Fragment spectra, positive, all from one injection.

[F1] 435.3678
55.055	2;
57.071	35 "C4H9+";
69.071	5 "C5H9+";
71.086	33 "C5H11+";
73.065	5 "C4H9O+";
74.097	7;
83.086	4;
85.102	20 "C6H13+";
89.060	100;
95.086	2;
97.102	3;
133.086	23;
177.112	3;
217.036	3
Which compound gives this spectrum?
Tentatively CCCCCCCCCCCCCCOCCOCCOCCOCCOCCO or a related isomer (C24H50O6, [M+H]+). Likely class: Organooxygen compounds. (p = 0.54). Retention 765 s.
Possible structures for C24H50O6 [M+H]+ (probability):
CCCCCCCCCCCCCCOCCOCCOCCOCCOCCO: 54%
other: 46%

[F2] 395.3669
57.071	35 "C4H9+";
69.070	46 "C5H9+";
71.086	37 "C5H11+";
81.070	96 "C6H9+";
95.086	58 "C7H11+";
105.070	36 "C8H9+";
107.086	32 "C8H11+";
109.101	35 "C8H13+";
133.101	62 "C10H13+";
145.101	100 "C11H13+";
147.117	58 "C11H15+";
159.117	87 "C12H15+";
173.132	30 "C13H17+";
395.367	89 "C29H47+ precursor"
What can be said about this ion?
C29H47+; most likely C29H50O2 as [M+H-2H2O]+. No structure assigned. Likely class: Steroids and steroid derivatives. (p = 0.86). Retention 757 s.

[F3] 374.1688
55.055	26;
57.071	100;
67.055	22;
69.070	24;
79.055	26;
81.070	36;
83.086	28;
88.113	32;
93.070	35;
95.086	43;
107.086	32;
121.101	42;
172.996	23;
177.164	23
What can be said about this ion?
Low-mass fragments fit 121.101 C9H13+, 107.086 C8H11+, 95.086 C7H11+, 93.070 C7H9+, 88.113 C5H14N+, 83.086 C6H11+, 81.070 C6H9+, 79.055 C6H7+, 69.070 C5H9+, 67.055 C5H7+. Retention 778 s.

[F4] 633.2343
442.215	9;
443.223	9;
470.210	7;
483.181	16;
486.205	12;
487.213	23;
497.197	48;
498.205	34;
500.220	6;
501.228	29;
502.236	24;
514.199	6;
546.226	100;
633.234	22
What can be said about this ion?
Formula candidates: C35H37O11+, score 0.13. Retention 775 s.

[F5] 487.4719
55.055	30 "C4H7+";
57.071	24 "C4H9+";
67.055	46 "C5H7+";
69.070	63 "C5H9+";
71.050	15 "C4H7O+";
71.086	15 "C5H11+";
81.070	91 "C6H9+";
83.086	62 "C6H11+";
95.086	100 "C7H11+";
97.102	68 "C7H13+";
109.101	58 "C8H13+";
111.117	31 "C8H15+";
123.117	29 "C9H15+";
433.440	22
Identity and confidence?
Tentatively triacontane-1,3,27,29-tetrol, CC(O)CC(O)CCCCCCCCCCCCCCCCCCCCCCCC(O)CCO or a related isomer (C30H62O4, [M+H]+). Likely class: Fatty Acyls. (p = 0.50). Retention 763 s.
Possible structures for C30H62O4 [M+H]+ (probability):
triacontane-1,3,27,29-tetrol, CC(O)CC(O)CCCCCCCCCCCCCCCCCCCCCCCC(O)CCO: 26%
other: 74%

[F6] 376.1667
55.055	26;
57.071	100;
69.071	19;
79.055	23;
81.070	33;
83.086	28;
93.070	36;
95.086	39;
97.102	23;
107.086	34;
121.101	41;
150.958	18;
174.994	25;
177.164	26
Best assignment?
Low-mass fragments fit 121.101 C9H13+, 107.086 C8H11+, 97.102 C7H13+, 95.086 C7H11+, 93.070 C7H9+, 83.086 C6H11+, 81.070 C6H9+, 79.055 C6H7+, 69.071 C5H9+. Retention 774 s.

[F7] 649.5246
55.055	22 "C4H7+";
57.071	25 "C4H9+";
67.055	44 "C5H7+";
69.070	60 "C5H9+";
81.070	90 "C6H9+";
83.086	69 "C6H11+";
95.086	100 "C7H11+";
97.102	82 "C7H13+";
109.101	67 "C8H13+";
111.117	43 "C8H15+";
123.117	36 "C9H15+";
137.133	19 "C10H17+";
415.430	28;
433.440	54
Annotation?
Tentatively 1-(O-glucopyranosyl)-(1,3R,27S,29R)-triacontanetetrol, CC(O)CC(O)CCCCCCCCCCCCCCCCCCCCCCCC(O)CCOC1OC(CO)C(O)C(O)C1O or a related isomer (C36H72O9, [M+H]+). Likely class: Fatty Acyls. (p = 0.51). Retention 763 s.
Possible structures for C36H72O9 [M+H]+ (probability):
1-(O-glucopyranosyl)-(1,3R,27S,29R)-triacontanetetrol, CC(O)CC(O)CCCCCCCCCCCCCCCCCCCCCCCC(O)CCOC1OC(CO)C(O)C(O)C1O: 47%
other: 53%

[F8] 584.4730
57.071	29 "C4H9+";
69.070	4;
71.086	32 "C5H11+";
73.065	9 "C4H9O+";
83.086	4;
85.102	20 "C6H13+";
87.045	5 "C4H7O2+";
89.060	100 "C4H9O2+";
97.102	4 "C7H13+";
99.117	2;
111.117	2;
117.091	4 "C6H13O2+";
133.086	36 "C6H13O3+";
177.112	9 "C8H17O4+"
Annotation?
Tentatively CCCCCCCCCCCCCCOCCOCCOCCOCCOCCOCCOCCOCCO or a related isomer (C30H62O9, [M+NH4]+). Likely class: Organooxygen compounds. (p = 0.61). Retention 758 s.
Possible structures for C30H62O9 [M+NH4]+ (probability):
CCCCCCCCCCCCCCOCCOCCOCCOCCOCCOCCOCCOCCO: 61%
other: 39%

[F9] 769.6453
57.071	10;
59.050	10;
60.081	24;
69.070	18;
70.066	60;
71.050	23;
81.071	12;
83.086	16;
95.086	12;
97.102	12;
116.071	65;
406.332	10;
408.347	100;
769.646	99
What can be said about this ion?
Low-mass fragments fit 116.071 C5H10NO2+, 97.102 C7H13+, 95.086 C7H11+, 83.086 C6H11+, 81.071 C6H9+, 70.066 C4H8N+, 69.070 C5H9+. Commonly read as 70.066 (proline immonium), though other structures fit. Retention 771 s.

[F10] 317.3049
57.034	100 "C3H5O+";
57.071	72 "C4H9+";
67.055	4 "C5H7+";
69.071	6 "C5H9+";
71.086	62 "C5H11+";
75.045	89 "C3H7O2+";
81.070	6 "C6H9+";
85.102	33 "C6H13+";
93.055	52 "C3H9O3+";
95.086	4 "C7H11+";
119.086	4;
133.101	4;
145.101	4;
275.200	4
What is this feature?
Probably MG O-16:0, C19H40O3, as [M+H]+. (p = 0.79). Retention 777 s.

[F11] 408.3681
57.071	28 "C4H9+";
69.070	6 "C5H9+";
71.086	30 "C5H11+";
73.066	4 "C4H9O+";
83.086	4 "C6H11+";
85.102	22 "C6H13+";
89.060	100;
105.070	11 "C8H9+";
107.070	6 "C4H11O3+";
122.097	5;
133.086	33;
151.097	5 "C6H15O4+";
177.112	5;
195.122	16 "C8H19O5+"
Identity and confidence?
Tentatively 2-[2-[2-(2-tetradecoxyethoxy)ethoxy]ethoxy]ethanol, CCCCCCCCCCCCCCOCCOCCOCCOCCO or a related isomer (C22H46O5, [M+NH4]+). (p = 0.67). Retention 765 s.
Possible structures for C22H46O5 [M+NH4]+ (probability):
2-[2-[2-(2-tetradecoxyethoxy)ethoxy]ethoxy]ethanol, CCCCCCCCCCCCCCOCCOCCOCCOCCO: 67%
other: 33%

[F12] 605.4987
55.055	22 "C4H7+";
57.071	38 "C4H9+";
67.055	22 "C5H7+";
69.070	61 "C5H9+";
71.086	33 "C5H11+";
81.070	62 "C6H9+";
83.086	72 "C6H11+";
85.102	18 "C6H13+";
95.086	58 "C7H11+";
97.102	100 "C7H13+";
109.102	43 "C8H13+";
111.117	50 "C8H15+";
123.117	23 "C9H15+";
501.228	33
Best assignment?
Tentatively CC(O)CCCCCCCCCCCCCCCCCCCCCCCC(O)CCOC1OC(CO)C(O)C(O)C1O or a related isomer (C34H68O8, [M+H]+). Likely class: Fatty Acyls. (p = 0.60). Retention 781 s.
Possible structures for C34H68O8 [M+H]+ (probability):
CC(O)CCCCCCCCCCCCCCCCCCCCCCCC(O)CCOC1OC(CO)C(O)C(O)C1O: 60%
CC(CCCCCCCCCCCCCCCCCCCCCCCC(O)CCO)OC1OC(CO)C(O)C(O)C1O (in silico): 3%
other: 37%

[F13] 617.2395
471.218	16;
481.202	4;
482.214	7;
483.180	11;
484.187	12 "C28H26N3O5+";
497.197	24;
498.205	94;
499.213	45;
525.192	12 "C33H25N4O3+ loss of C3H8O3";
528.179	10 "C32H24N4O4+•";
529.187	36;
543.203	100 "C33H27N4O4+ loss of C3H6O2";
558.226	22 "C34H30N4O4+•";
617.239	98 "C36H33N4O6+ precursor"
What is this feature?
Ion formula probably C36H33N4O6+. (p = 0.68). Retention 777 s.
Possible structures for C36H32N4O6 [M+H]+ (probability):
C=CC1=C(C)C2=NC1=CC1=NC(=CC3=NC4=C(C5=NC(=C2)C(C)=C5C=CC(=O)OC)C(O)(C(=O)OC)C(=O)C4=C3C)C(CC)=C1C (in silico): 7%
C=CC1=C(C)c2cc3[nH]c(cc4nc(c5c6[nH]c(cc1n2)c(CC)c6C(=O)C5(O)C(=O)OC)C(C=CC(=O)O)=C4C)c(C)c3C=C (in silico): 3%
other: 90%

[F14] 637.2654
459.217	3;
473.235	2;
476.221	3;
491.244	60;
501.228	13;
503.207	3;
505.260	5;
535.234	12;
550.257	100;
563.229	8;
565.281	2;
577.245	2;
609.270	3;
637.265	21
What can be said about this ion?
Formula candidates: C35H41O11+, score 0.16; C36H37N4O7+, score 0.10. Retention 765 s.

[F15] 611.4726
57.071	38 "C4H9+";
71.086	33 "C5H11+";
73.065	9 "C4H9O+";
74.097	50;
83.086	4 "C6H11+";
85.102	21 "C6H13+";
87.045	7 "C4H7O2+";
89.060	100 "C4H9O2+";
117.091	4 "C6H13O2+";
133.086	29 "C6H13O3+";
177.112	4 "C8H17O4+";
533.244	10;
561.239	6;
593.265	11
Which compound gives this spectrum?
Tentatively CCCCCCCCCCCCCCOCCOCCOCCOCCOCCOCCOCCOCCOCCO or a related isomer (C32H66O10, [M+H]+). (p = 0.53). Retention 758 s.
Possible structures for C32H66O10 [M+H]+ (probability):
CCCCCCCCCCCCCCOCCOCCOCCOCCOCCOCCOCCOCCOCCO: 53%
other: 47%

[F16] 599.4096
81.070	24 "C6H9+";
93.070	29 "C7H9+";
95.086	39 "C7H11+";
97.065	36 "C6H9O+";
105.070	25 "C8H9+";
109.101	55 "C8H13+";
113.096	87 "C7H13O+";
119.086	36 "C9H11+";
121.101	31 "C9H13+";
133.101	23 "C10H13+";
145.101	26 "C11H13+";
155.107	100 "C9H15O2+";
157.102	24 "C12H13+";
599.411	24 "C40H55O4+ precursor"
Best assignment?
Ion formula probably C40H55O4+. Likely class: Prenol lipids. This scan alone may not settle the call. (p = 0.88). Retention 780 s.

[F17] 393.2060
55.055	10 "C4H7+";
57.071	77 "C4H9+";
59.991	24 "CH2NS+";
69.070	11 "C5H9+";
81.070	7 "C6H9+";
89.043	6 "C4H9S+";
93.070	6 "C7H9+";
95.086	8 "C7H11+";
105.070	6 "C8H9+";
116.053	100 "C5H10NS+";
157.101	7 "C12H13+";
172.115	69 "C9H18NS+";
204.088	20 "C9H18NS2+";
393.208	9 "C18H37N2OS3+ precursor"
Annotation?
C18H37N2OS3+; most likely C18H36N2OS3 as [M+H]+. No structure assigned. (p = 0.86). Retention 776 s.
Possible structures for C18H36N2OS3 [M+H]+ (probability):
CCCCN(CCCC)C(=O)SSC(=S)N(CCCC)CCCC (in silico): 16%
CCCCN(CCCC)C(=S)S(=O)C(=S)N(CCCC)CCCC (in silico): 3%
other: 81%

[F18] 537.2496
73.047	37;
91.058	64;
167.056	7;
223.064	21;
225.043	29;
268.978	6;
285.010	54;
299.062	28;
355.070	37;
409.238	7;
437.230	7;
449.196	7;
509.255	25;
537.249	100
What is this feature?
Likely siloxane background ion. (p = 0.95). Retention 759 s.

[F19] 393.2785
57.071	54 "C4H9+";
69.070	40 "C5H9+";
81.070	52 "C6H9+";
93.070	61 "C7H9+";
95.050	54 "C6H7O+";
95.086	57 "C7H11+";
105.070	93 "C8H9+";
116.053	57;
119.086	64 "C9H11+";
135.081	50 "C9H11O+";
145.101	52 "C11H13+";
147.117	63 "C11H15+";
157.101	41 "C12H13+";
205.159	100 "C14H21O+"
What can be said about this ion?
Ion formula probably C27H37O2+. (p = 0.81). Retention 780 s.

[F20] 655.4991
57.071	32 "C4H9+";
59.050	5 "C3H7O+";
69.071	5 "C5H9+";
71.086	32 "C5H11+";
73.065	9 "C4H9O+";
83.086	4;
85.102	20 "C6H13+";
87.045	9 "C4H7O2+";
89.060	100 "C4H9O2+";
91.058	4;
117.091	5 "C6H13O2+";
133.086	29 "C6H13O3+";
167.056	4;
177.112	5 "C8H17O4+"
Identity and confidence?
Tentatively CCCCCCCCCCCCCCOCCOCCOCCOCCOCCOCCOCCOCCOCCOCCO or a related isomer (C34H70O11, [M+H]+). (p = 0.68). Retention 756 s.
Possible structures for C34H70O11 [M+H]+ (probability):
CCCCCCCCCCCCCCOCCOCCOCCOCCOCCOCCOCCOCCOCCOCCO: 68%
other: 32%

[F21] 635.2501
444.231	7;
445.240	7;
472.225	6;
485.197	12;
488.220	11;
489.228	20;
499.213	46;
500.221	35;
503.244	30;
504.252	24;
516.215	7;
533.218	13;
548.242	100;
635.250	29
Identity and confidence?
Formula candidates: C35H39O11+, score 0.09. Retention 772 s.

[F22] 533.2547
74.097	7 "C4H12N+";
456.231	3;
461.234	3;
471.183	4;
471.254	4;
485.196	5;
486.204	4;
487.250	6 "C32H31N4O+ loss of CH2O2";
500.221	18 "C32H28N4O2+•";
501.231	2;
505.261	7 "C32H33N4O2+ loss of CO";
515.244	100 "C33H31N4O2+ loss of H2O";
518.232	3;
533.255	76 "C33H33N4O3+ precursor"
Annotation?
C33H33N4O3+; most likely C33H32N4O3 as [M+H]+. No structure assigned. (p = 0.80). Retention 775 s.

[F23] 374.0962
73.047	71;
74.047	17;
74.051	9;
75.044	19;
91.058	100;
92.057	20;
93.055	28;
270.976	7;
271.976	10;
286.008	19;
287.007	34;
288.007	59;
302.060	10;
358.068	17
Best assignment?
Low-mass fragments fit 93.055 C3H9O3+, 75.044 C3H7O2+. Retention 762 s.

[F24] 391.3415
57.071	34 "C4H9+";
69.071	4;
71.086	35 "C5H11+";
73.065	4;
83.086	3;
85.102	20 "C6H13+";
89.060	100;
97.102	3;
99.117	2;
107.071	5 "C4H11O3+";
133.086	23;
151.097	3;
177.112	2;
195.123	6 "C8H19O5+"
Which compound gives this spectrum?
Tentatively 2-[2-[2-(2-tetradecoxyethoxy)ethoxy]ethoxy]ethanol, CCCCCCCCCCCCCCOCCOCCOCCOCCO or a related isomer (C22H46O5, [M+H]+). Likely class: Organooxygen compounds. (p = 0.65). Retention 764 s.
Possible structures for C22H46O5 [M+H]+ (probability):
2-[2-[2-(2-tetradecoxyethoxy)ethoxy]ethoxy]ethanol, CCCCCCCCCCCCCCOCCOCCOCCOCCO: 65%
other: 35%

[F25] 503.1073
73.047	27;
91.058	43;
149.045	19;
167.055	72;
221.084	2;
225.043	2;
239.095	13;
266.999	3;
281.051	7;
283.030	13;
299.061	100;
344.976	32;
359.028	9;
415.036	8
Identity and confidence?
Likely siloxane background ion. (p = 0.95). Retention 762 s.

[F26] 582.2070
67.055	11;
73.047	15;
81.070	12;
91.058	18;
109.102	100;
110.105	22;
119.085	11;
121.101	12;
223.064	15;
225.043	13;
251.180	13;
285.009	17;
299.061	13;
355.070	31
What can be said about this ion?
Low-mass fragments fit 121.101 C9H13+, 119.085 C9H11+, 109.102 C8H13+, 81.070 C6H9+, 67.055 C5H7+. Retention 762 s.

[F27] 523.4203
57.071	34 "C4H9+";
71.086	33 "C5H11+";
73.047	19;
85.102	21 "C6H13+";
89.060	100;
91.058	27;
133.086	26;
167.056	21 "C5H11O6+";
169.052	15;
299.062	9;
300.062	9;
301.059	34;
302.060	12;
303.057	15
Annotation?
C28H59O8+; most likely C28H58O8 as [M+H]+. No structure assigned. Likely class: Organooxygen compounds. (p = 0.74). Retention 761 s.
Possible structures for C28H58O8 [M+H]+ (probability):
CCCCCCCCCCCCCCOCCOCCOCCOCCOCCOCCOCCO: 43%
CCCCCCCOCCOCCOCCOCCOCCOCCOCCOCCCCCCC: 3%
other: 54%

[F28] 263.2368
67.055	49 "C5H7+";
69.071	23 "C5H9+";
81.070	89 "C6H9+";
93.070	25 "C7H9+";
95.086	100 "C7H11+";
107.086	27 "C8H11+";
109.102	68 "C8H13+";
119.086	26 "C9H11+";
121.101	31 "C9H13+";
123.117	31 "C9H15+";
133.101	34 "C10H13+";
135.117	26 "C10H15+";
245.226	52 "C18H29+ loss of H2O";
263.236	51 "C18H31O+ precursor"
Annotation?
Ion formula C18H31O+; adduct and structure open. Likely class: Fatty Acyls. (p = 1.00). Retention 757 s.

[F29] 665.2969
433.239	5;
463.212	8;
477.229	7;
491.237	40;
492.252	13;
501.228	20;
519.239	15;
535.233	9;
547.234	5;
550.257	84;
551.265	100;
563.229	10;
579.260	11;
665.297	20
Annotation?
Formula candidates: C38H41N4O7+, score 0.09. Retention 781 s.

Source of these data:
Organism or sample type: Rivularia sp.
MS platform: Q Exactive HF
Study design: Method validation of native metabolomics, where chymotrypsin is infused post-column to detect protein-small molecule binding. Runs include a cyanobacterial crude extract, blanks, QC and standards or purified compounds tested for binding.
This injection: material: cyanobacterial biofilm crude extract
Dataset: Native Metabolomics - Chymotrypsin Binding Validation Experiments
Accession: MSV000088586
